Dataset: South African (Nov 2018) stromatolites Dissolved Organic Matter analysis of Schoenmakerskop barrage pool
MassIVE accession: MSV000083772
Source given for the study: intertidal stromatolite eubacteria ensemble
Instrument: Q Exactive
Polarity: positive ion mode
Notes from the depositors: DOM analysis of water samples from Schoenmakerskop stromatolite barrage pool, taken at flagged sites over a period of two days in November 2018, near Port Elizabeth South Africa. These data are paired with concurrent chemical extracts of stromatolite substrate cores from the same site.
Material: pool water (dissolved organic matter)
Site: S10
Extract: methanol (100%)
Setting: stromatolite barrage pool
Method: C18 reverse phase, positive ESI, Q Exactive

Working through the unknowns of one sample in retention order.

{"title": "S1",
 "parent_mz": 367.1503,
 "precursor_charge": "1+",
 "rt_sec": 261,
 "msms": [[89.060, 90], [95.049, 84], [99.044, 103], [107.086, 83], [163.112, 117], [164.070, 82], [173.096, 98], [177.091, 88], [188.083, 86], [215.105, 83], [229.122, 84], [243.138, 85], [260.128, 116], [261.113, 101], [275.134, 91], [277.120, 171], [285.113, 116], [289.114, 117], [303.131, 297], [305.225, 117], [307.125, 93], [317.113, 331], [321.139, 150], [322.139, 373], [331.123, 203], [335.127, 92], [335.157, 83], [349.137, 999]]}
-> Best ion formula, uncertain: C17H23N2O7+. This spectrum alone may not be enough to confirm it.

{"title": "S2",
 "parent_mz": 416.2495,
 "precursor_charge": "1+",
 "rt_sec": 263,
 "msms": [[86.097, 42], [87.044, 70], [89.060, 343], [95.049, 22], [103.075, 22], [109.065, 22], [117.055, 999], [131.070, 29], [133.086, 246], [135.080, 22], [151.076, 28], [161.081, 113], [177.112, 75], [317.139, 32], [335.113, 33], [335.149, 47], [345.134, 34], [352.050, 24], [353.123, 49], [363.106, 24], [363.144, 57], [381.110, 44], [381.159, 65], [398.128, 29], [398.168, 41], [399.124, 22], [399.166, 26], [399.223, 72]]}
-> Tentatively COC(=O)COCCOCCOCCOCCOCCOCCOCCO or a related isomer (C17H34O10, [M+NH4]+). Likely class: Carboxylic acids and derivatives.
Annotated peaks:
399.223 C17H35O10+ (NH3 lost)
177.112 C8H17O4+
161.081 C7H13O4+
133.086 C6H13O3+
117.055 C5H9O3+
89.060 C4H9O2+
87.044 C4H7O2+
Structure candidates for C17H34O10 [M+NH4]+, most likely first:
COC(=O)COCCOCCOCCOCCOCCOCCOCCO (38%)
something else (62%)

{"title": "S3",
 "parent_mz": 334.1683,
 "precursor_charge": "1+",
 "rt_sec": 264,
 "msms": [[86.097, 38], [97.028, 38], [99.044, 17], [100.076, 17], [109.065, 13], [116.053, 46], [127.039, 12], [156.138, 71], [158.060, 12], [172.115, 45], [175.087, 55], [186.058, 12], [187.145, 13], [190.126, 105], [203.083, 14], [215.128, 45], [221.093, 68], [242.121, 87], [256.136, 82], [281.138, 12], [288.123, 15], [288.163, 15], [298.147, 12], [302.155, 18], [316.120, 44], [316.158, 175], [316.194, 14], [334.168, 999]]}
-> Best ion formula, uncertain: C15H28NO5S+. This spectrum alone may not be enough to confirm it.
Annotated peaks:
334.168 C15H28NO5S+ precursor
316.158 C15H26NO4S+ (H2O lost)
298.147 C15H24NO3S+ (2 H2O lost)
288.163 C14H26NO3S+ (CH2O2 lost)
256.136 C13H22NO2S+ (C2H6O3 lost)
242.121 C12H20NO2S+ (C3H8O3 lost)
215.128 C11H19O4+ (C4H9NOS lost)
190.126 C9H20NOS+ (C6H8O4 lost)
186.058 C8H12NO2S+ (C7H16O3 lost)
172.115 C9H18NS+ (C6H10O5 lost)
158.060 C10H8NO+ (C5H20O4S lost)
156.138 C9H18NO+ (C6H10O4S lost)
127.039 C6H7O3+
116.053 C5H10NS+
109.065 C7H9O+
100.076 C5H10NO+
99.044 C5H7O2+
97.028 C5H5O2+
86.097 C5H12N+
Structure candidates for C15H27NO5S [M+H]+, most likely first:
CSCCC(NC(=O)CCCCCCCCC(=O)O)C(=O)O (in silico) (12%)
something else (88%)

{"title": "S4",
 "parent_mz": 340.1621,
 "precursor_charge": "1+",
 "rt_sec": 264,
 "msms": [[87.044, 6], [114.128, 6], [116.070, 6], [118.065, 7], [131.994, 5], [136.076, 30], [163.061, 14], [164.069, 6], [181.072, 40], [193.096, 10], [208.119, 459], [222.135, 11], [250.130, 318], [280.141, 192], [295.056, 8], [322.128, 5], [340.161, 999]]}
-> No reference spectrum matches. No confident formula. Losses from the precursor: C2H4O2 to 280.141, C5H8O4 to 208.119. By mass alone: 136.076 C8H10NO+.

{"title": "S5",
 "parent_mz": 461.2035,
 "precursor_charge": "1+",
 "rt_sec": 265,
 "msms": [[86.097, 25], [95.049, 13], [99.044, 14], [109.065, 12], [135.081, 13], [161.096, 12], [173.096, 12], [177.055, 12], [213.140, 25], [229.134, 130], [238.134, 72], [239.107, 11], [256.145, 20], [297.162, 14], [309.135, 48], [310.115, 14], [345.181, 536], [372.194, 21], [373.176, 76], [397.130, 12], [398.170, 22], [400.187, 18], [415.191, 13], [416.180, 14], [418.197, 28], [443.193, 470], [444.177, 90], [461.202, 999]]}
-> C22H29N4O7+; most likely C22H28N4O7 as [M+H]+. No structure assigned. Likely class: Pteridines and derivatives.
Annotated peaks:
461.202 C22H29N4O7+ precursor
444.177 C22H26N3O7+ (NH3 lost)
443.193 C22H27N4O6+ (H2O lost)
418.197 C21H28N3O6+ (HNCO lost)
398.170 C21H24N3O5+ (CH5NO2 lost)
373.176 C20H25N2O5+ (C2H4N2O2 lost)
345.181 C19H25N2O4+ (C3H4N2O3 lost)
238.134 C15H16N3+
229.134 C14H17N2O+
86.097 C5H12N+

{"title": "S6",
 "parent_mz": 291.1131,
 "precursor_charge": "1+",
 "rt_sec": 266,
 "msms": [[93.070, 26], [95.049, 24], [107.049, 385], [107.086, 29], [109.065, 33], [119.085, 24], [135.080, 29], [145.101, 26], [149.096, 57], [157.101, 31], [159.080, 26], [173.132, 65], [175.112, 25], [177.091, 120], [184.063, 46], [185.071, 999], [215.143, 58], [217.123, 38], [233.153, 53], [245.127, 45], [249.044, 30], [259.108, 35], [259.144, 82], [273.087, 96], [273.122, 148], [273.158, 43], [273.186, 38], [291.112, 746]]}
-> Best ion formula, uncertain: C18H15N2O2+. This spectrum alone may not be enough to confirm it.
Annotated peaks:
291.112 C18H15N2O2+ precursor
185.071 C11H9N2O+ (C7H6O lost)
107.049 C7H7O+ (C11H8N2O lost)

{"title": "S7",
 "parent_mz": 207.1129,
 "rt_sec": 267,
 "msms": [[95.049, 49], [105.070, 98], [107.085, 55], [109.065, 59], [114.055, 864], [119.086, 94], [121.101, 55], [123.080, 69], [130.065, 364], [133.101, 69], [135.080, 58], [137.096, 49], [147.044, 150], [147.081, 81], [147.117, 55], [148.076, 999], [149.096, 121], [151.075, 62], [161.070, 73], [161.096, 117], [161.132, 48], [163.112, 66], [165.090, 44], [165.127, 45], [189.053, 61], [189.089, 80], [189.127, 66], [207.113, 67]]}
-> Tentatively N-Acetylkynuramine, CC(=O)NCCC(=O)c1ccccc1N (C11H14N2O2, [M+H]+).
Annotated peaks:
207.113 C11H15N2O2+ precursor
161.070 C9H9N2O+ (C2H6O lost)
151.075 C9H11O2+ (C2H4N2 lost)
149.096 C10H13O+ (CH2N2O lost)
148.076 C9H10NO+ (C2H5NO lost)
147.081 C10H11O+ (CH4N2O lost)
147.044 C9H7O2+ (C2H8N2 lost)
137.096 C9H13O+ (C2H2N2O lost)
135.080 C9H11O+ (C2H4N2O lost)
133.101 C10H13+ (CH2N2O2 lost)
130.065 C9H8N+ (C2H7NO2 lost)
123.080 C8H11O+ (C3H4N2O lost)
119.086 C9H11+ (C2H4N2O2 lost)
114.055 C5H8NO2+ (C6H7N lost)
109.065 C7H9O+ (C4H6N2O lost)
107.085 C8H11+ (C3H4N2O2 lost)
105.070 C8H9+ (C3H6N2O2 lost)
95.049 C6H7O+ (C5H8N2O lost)
Structure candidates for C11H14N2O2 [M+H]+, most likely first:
N-Acetylkynuramine, CC(=O)NCCC(=O)c1ccccc1N (59%)
something else (41%)

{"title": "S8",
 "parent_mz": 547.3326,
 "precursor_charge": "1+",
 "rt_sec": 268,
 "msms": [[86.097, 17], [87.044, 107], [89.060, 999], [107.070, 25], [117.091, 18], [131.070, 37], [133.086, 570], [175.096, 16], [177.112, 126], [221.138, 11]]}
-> [M+H]+ of C24H50O13, probably dodecaethylene glycol, OCCOCCOCCOCCOCCOCCOCCOCCOCCOCCOCCOCCO. Likely class: Organooxygen compounds.
Annotated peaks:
177.112 C8H17O4+ (*CCOCCOCCOCCO)
133.086 C6H13O3+ (*CCOCCOCCO)
89.060 C4H9O2+ (*CCOCCO)
87.044 C4H7O2+
Structure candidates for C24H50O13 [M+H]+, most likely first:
dodecaethylene glycol, OCCOCCOCCOCCOCCOCCOCCOCCOCCOCCOCCOCCO (84%)
something else (16%)

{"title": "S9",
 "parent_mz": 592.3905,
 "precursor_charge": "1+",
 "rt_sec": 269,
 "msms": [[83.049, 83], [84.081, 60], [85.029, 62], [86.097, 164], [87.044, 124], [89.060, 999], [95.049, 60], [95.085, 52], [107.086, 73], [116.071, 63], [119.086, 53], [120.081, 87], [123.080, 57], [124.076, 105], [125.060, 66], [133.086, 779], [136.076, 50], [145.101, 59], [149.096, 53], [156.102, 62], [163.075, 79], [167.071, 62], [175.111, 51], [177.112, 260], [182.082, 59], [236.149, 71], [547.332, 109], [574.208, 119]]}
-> C26H58NO13+; most likely C26H54O13 as [M+NH4]+. No structure assigned. Likely class: Organooxygen compounds. A better scan would help confirm this.
Annotated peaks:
547.332 C24H51O13+ (C2H7N lost)
236.149 C10H22NO5+
182.082 C9H12NO3+
177.112 C8H17O4+
167.071 C9H11O3+
163.075 C10H11O2+
156.102 C8H14NO2+
149.096 C10H13O+
145.101 C11H13+
133.086 C6H13O3+
125.060 C7H9O2+
123.080 C8H11O+
119.086 C9H11+
107.086 C8H11+
95.085 C7H11+
95.049 C6H7O+
89.060 C4H9O2+
87.044 C4H7O2+
85.029 C4H5O2+
83.049 C5H7O+
Structure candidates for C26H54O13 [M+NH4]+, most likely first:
CCOCCOCCOCCOCCOCCOCCOCCOCCOCCOCCOCCOCCO (22%)
something else (78%)

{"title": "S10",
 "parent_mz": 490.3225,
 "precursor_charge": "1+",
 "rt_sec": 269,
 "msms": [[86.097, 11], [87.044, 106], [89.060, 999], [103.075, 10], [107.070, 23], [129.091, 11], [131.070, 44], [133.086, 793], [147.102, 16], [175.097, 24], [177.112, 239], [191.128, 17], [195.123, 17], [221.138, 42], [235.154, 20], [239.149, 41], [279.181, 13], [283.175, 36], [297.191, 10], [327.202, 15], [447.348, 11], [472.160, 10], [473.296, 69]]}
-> [M+NH4]+ of C21H44O11, probably COCCOCCOCCOCCOCCOCCOCCOCCOCCOCCO. Likely class: Organooxygen compounds.
Annotated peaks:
473.296 C21H45O11+ (NH3 lost)
239.149 C10H23O6+ (*OCCOCCOCCOCCOCCO)
221.138 C10H21O5+
177.112 C8H17O4+
133.086 C6H13O3+
131.070 C6H11O3+
89.060 C4H9O2+
87.044 C4H7O2+
Structure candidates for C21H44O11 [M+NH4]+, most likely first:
COCCOCCOCCOCCOCCOCCOCCOCCOCCOCCO (72%)
something else (28%)

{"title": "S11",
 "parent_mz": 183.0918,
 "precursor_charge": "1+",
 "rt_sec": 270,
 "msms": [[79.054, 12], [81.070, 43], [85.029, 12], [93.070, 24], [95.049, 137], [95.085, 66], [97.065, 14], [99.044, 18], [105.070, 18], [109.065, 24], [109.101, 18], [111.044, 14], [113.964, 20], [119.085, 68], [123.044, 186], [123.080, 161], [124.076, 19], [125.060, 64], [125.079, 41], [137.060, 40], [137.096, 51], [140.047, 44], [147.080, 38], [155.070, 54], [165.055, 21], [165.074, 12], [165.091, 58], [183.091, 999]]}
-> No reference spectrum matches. No confident formula. By mass alone: 119.085 C9H11+, 109.101 C8H13+, 105.070 C8H9+, 95.085 C7H11+, 93.070 C7H9+, 81.070 C6H9+, 79.054 C6H7+.

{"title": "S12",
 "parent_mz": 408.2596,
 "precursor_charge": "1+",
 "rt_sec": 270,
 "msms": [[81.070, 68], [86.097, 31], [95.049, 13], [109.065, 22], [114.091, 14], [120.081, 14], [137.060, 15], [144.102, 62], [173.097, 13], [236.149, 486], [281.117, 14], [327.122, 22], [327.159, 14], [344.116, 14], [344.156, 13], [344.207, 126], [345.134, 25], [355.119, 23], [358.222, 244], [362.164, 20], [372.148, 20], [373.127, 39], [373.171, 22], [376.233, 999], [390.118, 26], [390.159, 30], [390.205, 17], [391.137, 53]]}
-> Best ion formula, uncertain: C19H38NO8+.
Annotated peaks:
376.233 C18H34NO7+ (CH4O lost)
358.222 C18H32NO6+ (CH6O2 lost)
344.207 C17H30NO6+ (C2H8O2 lost)
236.149 C10H22NO5+ (C9H16O3 lost)
144.102 C7H14NO2+
81.070 C6H9+

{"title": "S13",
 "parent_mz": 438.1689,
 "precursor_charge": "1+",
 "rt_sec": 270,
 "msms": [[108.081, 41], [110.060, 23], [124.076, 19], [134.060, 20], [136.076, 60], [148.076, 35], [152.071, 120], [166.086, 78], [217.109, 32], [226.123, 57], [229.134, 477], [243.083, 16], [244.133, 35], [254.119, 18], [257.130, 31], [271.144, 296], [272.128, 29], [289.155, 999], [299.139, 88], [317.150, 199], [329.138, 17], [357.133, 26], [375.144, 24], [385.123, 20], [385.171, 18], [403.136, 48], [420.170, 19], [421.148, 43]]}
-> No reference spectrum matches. Candidate ion formulas, none certain: C20H28N3O6S+ 0.11. By mass alone: 166.086 C9H12NO2+, 152.071 C8H10NO2+, 136.076 C8H10NO+.

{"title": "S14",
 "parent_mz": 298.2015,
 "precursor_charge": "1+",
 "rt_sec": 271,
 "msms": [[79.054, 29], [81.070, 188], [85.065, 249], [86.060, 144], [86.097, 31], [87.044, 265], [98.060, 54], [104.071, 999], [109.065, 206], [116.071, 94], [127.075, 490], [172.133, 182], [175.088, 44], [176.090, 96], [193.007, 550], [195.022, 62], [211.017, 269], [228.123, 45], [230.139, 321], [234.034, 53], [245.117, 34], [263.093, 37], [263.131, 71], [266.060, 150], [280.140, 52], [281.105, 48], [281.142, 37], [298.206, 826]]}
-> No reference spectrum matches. No confident formula. Losses from the precursor: C5H8 to 230.139. By mass alone: 172.133 C9H18NO2+, 127.075 C7H11O2+, 116.071 C5H10NO2+, 109.065 C7H9O+, 104.071 C4H10NO2+, 98.060 C5H8NO+, 87.044 C4H7O2+, 86.060 C4H8NO+, 85.065 C5H9O+, 81.070 C6H9+.

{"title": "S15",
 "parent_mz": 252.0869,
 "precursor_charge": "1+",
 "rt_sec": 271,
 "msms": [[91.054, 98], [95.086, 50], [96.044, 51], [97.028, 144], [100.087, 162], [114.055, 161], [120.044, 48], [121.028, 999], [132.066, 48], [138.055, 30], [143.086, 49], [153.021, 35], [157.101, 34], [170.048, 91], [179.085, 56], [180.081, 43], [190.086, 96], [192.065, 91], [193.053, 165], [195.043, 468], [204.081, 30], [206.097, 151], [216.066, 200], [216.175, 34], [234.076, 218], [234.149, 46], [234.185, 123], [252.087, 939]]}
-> C12H14NO5+; most likely C12H13NO5 as [M+H]+. No structure assigned.
Annotated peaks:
252.087 C12H14NO5+ precursor
234.076 C12H12NO4+ (H2O lost)
216.066 C12H10NO3+ (2 H2O lost)
192.065 C10H10NO3+ (C2H4O2 lost)
190.086 C11H12NO2+ (CH2O3 lost)
143.086 C11H11+ (CH3NO5 lost)
132.066 C5H10NO3+ (C7H4O2 lost)
121.028 C7H5O2+ (C5H9NO3 lost)
120.044 C7H6NO+ (C5H8O4 lost)
114.055 C5H8NO2+ (C7H6O3 lost)
97.028 C5H5O2+ (C7H9NO3 lost)
96.044 C5H6NO+ (C7H8O4 lost)
95.086 C7H11+ (C5H3NO5 lost)
91.054 C7H7+ (C5H7NO5 lost)
Structure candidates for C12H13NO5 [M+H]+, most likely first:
O=C(O)CC(O)C1COC(c2ccccc2O)=N1 (in silico) (15%)
something else (85%)

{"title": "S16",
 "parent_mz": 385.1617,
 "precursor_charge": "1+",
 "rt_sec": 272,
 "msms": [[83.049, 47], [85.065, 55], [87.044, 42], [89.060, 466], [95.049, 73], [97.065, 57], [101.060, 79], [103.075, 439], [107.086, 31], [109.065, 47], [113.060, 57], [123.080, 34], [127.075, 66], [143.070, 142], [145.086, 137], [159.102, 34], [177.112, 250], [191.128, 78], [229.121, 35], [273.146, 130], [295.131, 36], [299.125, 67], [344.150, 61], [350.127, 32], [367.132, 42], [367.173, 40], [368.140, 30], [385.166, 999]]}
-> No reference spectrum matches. No confident formula. By mass alone: 159.102 C8H15O3+, 145.086 C7H13O3+, 143.070 C7H11O3+, 127.075 C7H11O2+, 123.080 C8H11O+, 113.060 C6H9O2+, 109.065 C7H9O+, 107.086 C8H11+, 103.075 C5H11O2+, 101.060 C5H9O2+, 97.065 C6H9O+, 95.049 C6H7O+, 89.060 C4H9O2+, 87.044 C4H7O2+, 85.065 C5H9O+, 83.049 C5H7O+. Often a marker: 89.060 (polyethylene glycol unit); isomers are possible.

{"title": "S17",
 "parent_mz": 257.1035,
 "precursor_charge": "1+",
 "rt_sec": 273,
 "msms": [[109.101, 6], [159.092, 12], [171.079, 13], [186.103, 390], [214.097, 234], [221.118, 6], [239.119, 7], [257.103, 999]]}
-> [M+H]+ of C13H12N4O2, probably Lumiflavin, Cc1cc2nc3c(O)nc(=O)nc-3n(C)c2cc1C. Likely class: Pteridines and derivatives.
Annotated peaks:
257.103 C13H13N4O2+ precursor
214.097 C12H12N3O+ (HNCO lost)
186.103 C11H12N3+ (C2HNO2 lost)
Structure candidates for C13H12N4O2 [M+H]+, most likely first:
Lumiflavin, Cc1cc2nc3c(O)nc(=O)nc-3n(C)c2cc1C (82%)
something else (18%)

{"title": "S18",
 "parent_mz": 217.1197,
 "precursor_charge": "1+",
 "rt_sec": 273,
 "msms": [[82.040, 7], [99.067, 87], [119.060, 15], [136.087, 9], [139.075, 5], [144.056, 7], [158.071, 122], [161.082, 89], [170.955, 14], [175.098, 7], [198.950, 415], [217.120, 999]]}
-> The ion is C10H13N6+.

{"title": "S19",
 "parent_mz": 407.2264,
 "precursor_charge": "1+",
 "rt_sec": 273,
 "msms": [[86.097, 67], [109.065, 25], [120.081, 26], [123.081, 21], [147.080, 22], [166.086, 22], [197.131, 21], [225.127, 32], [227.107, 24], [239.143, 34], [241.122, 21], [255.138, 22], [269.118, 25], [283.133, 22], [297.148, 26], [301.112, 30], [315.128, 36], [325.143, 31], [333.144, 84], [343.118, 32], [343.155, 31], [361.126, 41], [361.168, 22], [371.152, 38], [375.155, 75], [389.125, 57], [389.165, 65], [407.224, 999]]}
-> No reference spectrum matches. No confident formula. By mass alone: 123.081 C8H11O+, 120.081 C8H10N+, 109.065 C7H9O+, 86.097 C5H12N+. Often a marker: 120.081 (phenylalanine immonium), 86.097 (leucine or isoleucine immonium); isomers are possible.
